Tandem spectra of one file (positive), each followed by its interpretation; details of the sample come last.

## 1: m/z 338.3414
**DOMINANT [>50%]** 338.341 [C22H44NO+ (precursor)]
**INTERMEDIATE [15-50%]** 321.315 [C22H41O+ (loss of NH3)], 303.304 [C22H39+ (loss of H2O + NH3)], 97.102 [C7H13+], 83.086 [C6H11+], 69.071 [C5H9+]
**MINOR [<15%]** 256.263 [C16H34NO+ (loss of C6H10)], 216.027, 149.133 [C11H17+ (loss of C11H27NO)], 135.117 [C10H15+], 121.101 [C9H13+], 114.092 [C6H12NO+], 111.117 [C8H15+], 111.081 [C7H11O+], 109.102 [C8H13+], 100.076 [C5H10NO+], 95.086 [C7H11+], 85.102 [C6H13+], 81.070 [C6H9+], 71.086 [C5H11+], 57.071 [C4H9+], 55.055 [C4H7+]
A weak lead: FA 22:1 amide, C22H43NO, [M+H]+. Estimated probability 0.58. tR 724 s.

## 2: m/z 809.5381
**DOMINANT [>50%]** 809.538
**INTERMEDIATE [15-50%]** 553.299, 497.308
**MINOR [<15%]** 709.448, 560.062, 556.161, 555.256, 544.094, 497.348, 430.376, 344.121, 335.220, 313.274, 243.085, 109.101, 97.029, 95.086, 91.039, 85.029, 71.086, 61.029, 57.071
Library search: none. Formula: undetermined. Small ions: 109.101 C8H13+, 97.029 C5H5O2+, 95.086 C7H11+, 91.039 C3H7O3+, 85.029 C4H5O2+. tR 743 s.

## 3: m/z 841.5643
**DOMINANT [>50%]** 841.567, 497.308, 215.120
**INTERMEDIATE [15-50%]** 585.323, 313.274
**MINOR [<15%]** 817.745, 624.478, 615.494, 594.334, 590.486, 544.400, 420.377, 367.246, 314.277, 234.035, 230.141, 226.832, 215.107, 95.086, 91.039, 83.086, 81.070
Ion formula probably C44H82NaO13+. A better scan would help confirm this. tR 729 s.

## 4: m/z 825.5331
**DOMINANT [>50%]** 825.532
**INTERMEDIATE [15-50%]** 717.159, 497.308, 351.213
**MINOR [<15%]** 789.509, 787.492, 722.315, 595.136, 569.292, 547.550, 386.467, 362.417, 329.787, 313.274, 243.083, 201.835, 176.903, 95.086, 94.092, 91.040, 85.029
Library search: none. Formula: undetermined. Small ions: 95.086 C7H11+, 85.029 C4H5O2+. tR 742 s.

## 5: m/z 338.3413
**DOMINANT [>50%]** 338.342 [C22H44NO+ (precursor)]
**INTERMEDIATE [15-50%]** 321.315 [C22H41O+ (loss of NH3)], 303.305 [C22H39+ (loss of H2O + NH3)], 97.102 [C7H13+], 83.086 [C6H11+], 69.071 [C5H9+]
**MINOR [<15%]** 256.263 [C16H34NO+ (loss of C6H10)], 216.033, 149.133 [C11H17+ (loss of C11H27NO)], 135.117 [C10H15+], 128.107 [C7H14NO+], 123.117 [C9H15+], 121.101 [C9H13+], 114.092 [C6H12NO+], 111.117 [C8H15+], 109.102 [C8H13+], 100.076 [C5H10NO+], 95.086 [C7H11+], 85.102 [C6H13+], 81.070 [C6H9+], 71.086 [C5H11+], 57.071 [C4H9+]
C22H44NO+; most likely C22H43NO as [M+H]+. No structure assigned. Class: Fatty Acyls. Estimated probability 0.95. tR 736 s.

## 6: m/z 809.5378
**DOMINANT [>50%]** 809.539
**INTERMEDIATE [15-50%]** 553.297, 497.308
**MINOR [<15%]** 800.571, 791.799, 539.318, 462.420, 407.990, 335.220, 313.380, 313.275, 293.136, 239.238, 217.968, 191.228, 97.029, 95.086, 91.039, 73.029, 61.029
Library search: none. Formula: undetermined. Small ions: 95.086 C7H11+, 91.039 C3H7O3+. tR 736 s.

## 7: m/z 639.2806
**DOMINANT [>50%]** 639.281 [C36H39N4O7+ (precursor)], 565.244 [C33H33N4O5+ (loss of C3H6O2)]
**INTERMEDIATE [15-50%]** 465.228
**MINOR [<15%]** 621.270, 607.256 [C35H35N4O6+ (loss of CH4O)], 580.267, 547.379, 537.249 [C32H33N4O4+ (loss of C4H6O3)], 521.255, 503.244, 492.214 [C27H30N3O6+ (loss of C9H9NO)], 480.254 [C32H34NO3+ (loss of C4H5N3O4)], 449.943, 375.011, 301.682, 285.752, 65.014, 63.078, 61.940
Ion formula probably C36H39N4O7+. Estimated probability 0.61. tR 729 s.

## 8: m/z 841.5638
**DOMINANT [>50%]** 841.567 [C44H82NaO13+ (precursor)]
**INTERMEDIATE [15-50%]** 585.326 [C28H50NaO11+], 497.308 [C25H46NaO8+], 367.245 [C19H36NaO5+], 313.274 [C19H37O3+]
**MINOR [<15%]** 725.439, 716.827, 687.416, 615.494, 547.798, 468.377, 367.208, 243.084 [C9H16NaO6+], 99.044 [C5H7O2+], 97.029 [C5H5O2+], 95.086 [C7H11+], 91.039 [C3H7O3+], 85.029 [C4H5O2+], 83.086 [C6H11+], 71.086 [C5H11+], 69.071 [C5H9+], 61.029 [C2H5O2+]
C44H82NaO13+; most likely C44H82O13 as [M+Na]+. No structure assigned. Class: Saccharolipids. Estimated probability 0.78. tR 743 s.

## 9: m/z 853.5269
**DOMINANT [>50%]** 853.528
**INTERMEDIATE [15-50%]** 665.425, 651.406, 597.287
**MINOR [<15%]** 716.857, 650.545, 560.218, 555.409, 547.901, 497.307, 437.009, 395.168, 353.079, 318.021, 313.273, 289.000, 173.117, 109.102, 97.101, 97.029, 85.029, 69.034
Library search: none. Formula: undetermined. Small ions: 173.117 C9H17O3+, 109.102 C8H13+, 97.101 C7H13+, 97.029 C5H5O2+, 85.029 C4H5O2+. tR 737 s.

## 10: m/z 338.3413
**DOMINANT [>50%]** 338.341 [C22H44NO+ (precursor)]
**INTERMEDIATE [15-50%]** 321.315 [C22H41O+ (loss of NH3)], 303.304 [C22H39+ (loss of H2O + NH3)], 97.102 [C7H13+], 83.086 [C6H11+], 69.071 [C5H9+]
**MINOR [<15%]** 256.263 [C16H34NO+ (loss of C6H10)], 149.132 [C11H17+ (loss of C11H27NO)], 135.117 [C10H15+], 121.101 [C9H13+], 114.092 [C6H12NO+], 111.117 [C8H15+], 111.081 [C7H11O+], 109.101 [C8H13+], 100.076 [C5H10NO+], 97.065 [C6H9O+], 95.086 [C7H11+], 85.102 [C6H13+], 81.070 [C6H9+], 71.086 [C5H11+], 57.071 [C4H9+], 55.055 [C4H7+]
C22H44NO+; most likely C22H43NO as [M+H]+. No structure assigned. Estimated probability 0.95. tR 742 s.

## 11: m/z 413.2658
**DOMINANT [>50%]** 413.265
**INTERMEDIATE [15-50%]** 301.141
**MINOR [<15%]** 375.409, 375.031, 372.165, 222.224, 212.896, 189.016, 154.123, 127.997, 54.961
[M+Na]+ of C24H38O4; a weak lead is Dioctyl Phthalate, CCCCCCCCOC(=O)c1ccccc1C(=O)OCCCCCCCC or something close to it. tR 746 s.

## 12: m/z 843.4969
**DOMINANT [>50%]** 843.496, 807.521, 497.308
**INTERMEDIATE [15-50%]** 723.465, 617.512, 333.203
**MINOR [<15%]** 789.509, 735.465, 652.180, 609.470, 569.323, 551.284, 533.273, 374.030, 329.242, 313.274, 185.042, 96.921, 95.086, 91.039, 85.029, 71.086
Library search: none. Formula: undetermined. Precursor loses HCl to 807.521. Small ions: 95.086 C7H11+, 91.039 C3H7O3+, 85.029 C4H5O2+, 71.086 C5H11+. tR 737 s.

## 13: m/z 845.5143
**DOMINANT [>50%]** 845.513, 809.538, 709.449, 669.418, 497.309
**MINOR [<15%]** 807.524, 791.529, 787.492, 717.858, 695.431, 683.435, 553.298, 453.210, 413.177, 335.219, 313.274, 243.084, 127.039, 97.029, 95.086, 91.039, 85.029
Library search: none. Formula: undetermined. Small ions: 97.029 C5H5O2+, 91.039 C3H7O3+, 85.029 C4H5O2+. tR 744 s.

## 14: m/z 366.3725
**DOMINANT [>50%]** 366.373 [C24H48NO+ (precursor)]
**INTERMEDIATE [15-50%]** 349.346 [C24H45O+ (loss of NH3)], 284.295 [C18H38NO+ (loss of C6H10)], 97.101 [C7H13+], 83.086 [C6H11+], 69.071 [C5H9+]
**MINOR [<15%]** 331.335, 220.958, 220.947, 220.932, 220.915, 163.148 [C12H19+], 149.132 [C11H17+], 135.117 [C10H15+], 128.107 [C7H14NO+], 121.101 [C9H13+], 111.117 [C8H15+], 109.102 [C8H13+], 95.086 [C7H11+], 81.070 [C6H9+], 71.086 [C5H11+], 57.071 [C4H9+]
A weak lead: FA 24:1 amide, C24H47NO, [M+H]+. Estimated probability 0.54. tR 730 s.

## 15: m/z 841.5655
**DOMINANT [>50%]** 841.566 [C44H82NaO13+ (precursor)]
**INTERMEDIATE [15-50%]** 716.780, 615.496 [C37H68NaO5+], 585.325 [C28H50NaO11+], 497.309 [C25H46NaO8+], 367.245 [C19H36NaO5+]
**MINOR [<15%]** 708.554, 547.818, 463.447, 404.962, 375.039, 352.968, 314.277, 313.274 [C19H37O3+], 309.821, 309.186 [C21H25O2+], 260.141 [C16H20O3+•], 259.245, 181.134, 97.029 [C5H5O2+], 95.086 [C7H11+], 85.029 [C4H5O2+]
C44H82NaO13+; most likely C44H82O13 as [M+Na]+. No structure assigned. A better scan would help confirm this. Estimated probability 0.77. tR 737 s.

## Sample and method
Source given for the study: environmental samples
Sample: extract: PPL solid-phase extraction; material: algae extract; method: laboratory 8
Dataset: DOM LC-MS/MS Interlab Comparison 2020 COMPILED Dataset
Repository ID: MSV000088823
